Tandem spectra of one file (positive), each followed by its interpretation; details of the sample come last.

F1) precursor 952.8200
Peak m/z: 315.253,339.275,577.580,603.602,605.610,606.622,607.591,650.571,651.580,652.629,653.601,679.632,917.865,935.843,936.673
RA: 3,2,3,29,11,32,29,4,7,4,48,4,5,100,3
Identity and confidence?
Tentative composition C61H110NO6+. A better scan would help confirm this. Elutes at 4101 s.

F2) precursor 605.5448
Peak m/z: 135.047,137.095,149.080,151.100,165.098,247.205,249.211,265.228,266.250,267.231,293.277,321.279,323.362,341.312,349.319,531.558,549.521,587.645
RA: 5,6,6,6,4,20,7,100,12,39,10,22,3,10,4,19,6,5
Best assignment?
Ion formula C39H73O4+; adduct and structure open. A better scan would help confirm this. Elutes at 4103 s.

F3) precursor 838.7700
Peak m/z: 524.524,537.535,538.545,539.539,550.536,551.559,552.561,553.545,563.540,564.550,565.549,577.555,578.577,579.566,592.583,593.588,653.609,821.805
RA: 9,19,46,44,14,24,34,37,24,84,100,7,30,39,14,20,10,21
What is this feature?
Tentative composition C52H102NO6+. The selected precursor is its M+2 isotope peak. Elutes at 4109 s.

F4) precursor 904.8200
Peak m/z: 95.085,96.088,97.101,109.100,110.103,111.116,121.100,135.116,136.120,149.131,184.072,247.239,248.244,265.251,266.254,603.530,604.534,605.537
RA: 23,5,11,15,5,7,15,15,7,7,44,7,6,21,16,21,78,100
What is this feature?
Low-mass fragments fit 149.131 C11H17+, 135.116 C10H15+, 121.100 C9H13+, 111.116 C8H15+, 109.100 C8H13+, 97.101 C7H13+, 95.085 C7H11+. Formula: undetermined. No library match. Elutes at 4117 s.

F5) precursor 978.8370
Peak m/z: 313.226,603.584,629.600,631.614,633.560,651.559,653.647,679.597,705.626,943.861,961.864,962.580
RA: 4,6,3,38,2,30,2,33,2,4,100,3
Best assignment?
Ion formula C63H112NO6+; adduct and structure open. A better scan would help confirm this. Elutes at 4120 s.

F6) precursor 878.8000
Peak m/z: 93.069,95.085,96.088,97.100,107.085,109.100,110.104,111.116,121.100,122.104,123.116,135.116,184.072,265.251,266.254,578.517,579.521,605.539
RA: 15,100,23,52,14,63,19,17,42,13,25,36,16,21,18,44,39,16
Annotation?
Tentative composition C55H106NO6+. Elutes at 4124 s.

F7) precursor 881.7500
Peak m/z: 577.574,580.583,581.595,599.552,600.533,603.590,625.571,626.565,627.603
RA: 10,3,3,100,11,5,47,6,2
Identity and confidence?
Ion formula C55H102NaO6+; adduct and structure open. A better scan would help confirm this. Elutes at 4137 s.

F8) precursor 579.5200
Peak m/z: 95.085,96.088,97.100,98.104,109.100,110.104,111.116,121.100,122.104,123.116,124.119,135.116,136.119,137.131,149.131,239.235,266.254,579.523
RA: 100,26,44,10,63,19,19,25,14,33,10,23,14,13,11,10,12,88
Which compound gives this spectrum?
Low-mass fragments fit 149.131 C11H17+, 137.131 C10H17+, 135.116 C10H15+, 123.116 C9H15+, 121.100 C9H13+, 111.116 C8H15+, 109.100 C8H13+, 97.100 C7H13+, 95.085 C7H11+. Ranked ion formulas (unconfirmed): C39H67N2O+ 0.09. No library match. Elutes at 4155 s.

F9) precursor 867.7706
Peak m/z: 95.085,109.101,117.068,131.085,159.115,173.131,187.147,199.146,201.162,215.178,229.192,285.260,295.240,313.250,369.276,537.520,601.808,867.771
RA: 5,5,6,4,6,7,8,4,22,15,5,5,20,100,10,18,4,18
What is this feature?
Tentative composition C57H103O5+. A better scan would help confirm this. Confidence 0.79. Elutes at 4181 s.
Peak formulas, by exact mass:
  95.085 C7H11+
  109.101 C8H13+
  131.085 C10H11+
  159.115 C12H15+
  173.131 C13H17+
  187.147 C14H19+
  199.146 C15H19+
  201.162 C15H21+
  215.178 C16H23+
  295.240 C22H31+
  313.250 C22H33O+
  369.276 C25H37O2+
  537.520 C35H69O3+
  867.771 C57H103O5+ precursor

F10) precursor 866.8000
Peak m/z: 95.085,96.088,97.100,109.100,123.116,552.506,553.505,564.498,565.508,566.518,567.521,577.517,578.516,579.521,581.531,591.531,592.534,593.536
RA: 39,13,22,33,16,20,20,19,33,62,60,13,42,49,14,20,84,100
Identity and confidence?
Low-mass fragments fit 123.116 C9H15+, 109.100 C8H13+, 97.100 C7H13+, 95.085 C7H11+. Formula: undetermined. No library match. Elutes at 4192 s.

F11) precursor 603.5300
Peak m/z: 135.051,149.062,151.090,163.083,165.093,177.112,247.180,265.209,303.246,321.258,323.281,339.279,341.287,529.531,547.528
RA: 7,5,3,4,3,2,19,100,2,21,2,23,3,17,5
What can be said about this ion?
Tentative composition C39H71O4+. A better scan would help confirm this. Elutes at 4216 s.

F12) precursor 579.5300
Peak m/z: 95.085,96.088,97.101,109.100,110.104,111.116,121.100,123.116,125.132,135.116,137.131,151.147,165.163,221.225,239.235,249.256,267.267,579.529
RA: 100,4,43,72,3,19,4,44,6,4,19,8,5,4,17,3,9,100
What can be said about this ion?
Tentative composition C37H71O4+. Elutes at 4235 s.
Peak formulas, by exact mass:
  95.085 C7H11+
  97.101 C7H13+
  109.100 C8H13+
  111.116 C8H15+
  121.100 C9H13+
  123.116 C9H15+
  125.132 C9H17+
  135.116 C10H15+
  137.131 C10H17+
  151.147 C11H19+
  165.163 C12H21+
  239.235 C16H31O+
  267.267 C18H35O+
  579.529 C37H71O4+ precursor

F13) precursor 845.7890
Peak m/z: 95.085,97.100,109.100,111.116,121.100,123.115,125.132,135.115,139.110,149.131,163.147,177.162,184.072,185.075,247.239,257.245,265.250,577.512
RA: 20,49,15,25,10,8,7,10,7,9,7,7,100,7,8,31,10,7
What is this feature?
Low-mass fragments fit 163.147 C12H19+, 149.131 C11H17+, 135.115 C10H15+, 125.132 C9H17+, 123.115 C9H15+, 121.100 C9H13+, 111.116 C8H15+, 109.100 C8H13+, 97.100 C7H13+, 95.085 C7H11+. Formula: undetermined. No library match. Elutes at 4260 s.

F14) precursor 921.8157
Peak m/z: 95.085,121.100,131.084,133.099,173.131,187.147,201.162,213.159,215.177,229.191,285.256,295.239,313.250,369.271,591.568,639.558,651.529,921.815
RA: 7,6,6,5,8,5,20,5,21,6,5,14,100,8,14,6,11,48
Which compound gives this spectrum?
Low-mass fragments fit 173.131 C13H17+, 131.084 C10H11+, 121.100 C9H13+, 95.085 C7H11+. Formula: undetermined. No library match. Elutes at 4261 s.

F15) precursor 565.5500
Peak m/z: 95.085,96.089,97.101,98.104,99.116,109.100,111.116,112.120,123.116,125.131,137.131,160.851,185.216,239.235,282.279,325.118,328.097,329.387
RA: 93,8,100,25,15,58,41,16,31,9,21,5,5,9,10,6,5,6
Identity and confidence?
Ranked ion formulas (unconfirmed): C37H73O3+ 0.79. Top candidate: [M+H]+ of C37H72O3. If C37H73O3+: peaks explained: 239.235 C16H31O+, 137.131 C10H17+, 125.131 C9H17+, 123.116 C9H15+, 111.116 C8H15+, 109.100 C8H13+, 99.116 C7H15+, 97.101 C7H13+, 95.085 C7H11+. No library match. Elutes at 4267 s.

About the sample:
Species: Homo sapiens
Acquired on: LTQ Orbitrap Velos
Preparation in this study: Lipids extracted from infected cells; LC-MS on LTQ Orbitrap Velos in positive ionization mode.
Run details: material: cells; dose: MOI 5; treatment: icSARS-CoV delta ORF6 mutant infection; strain: 2B4; method: lipidomics, positive ionization, LTQ Orbitrap Velos; time: 60 h post-infection
Dataset: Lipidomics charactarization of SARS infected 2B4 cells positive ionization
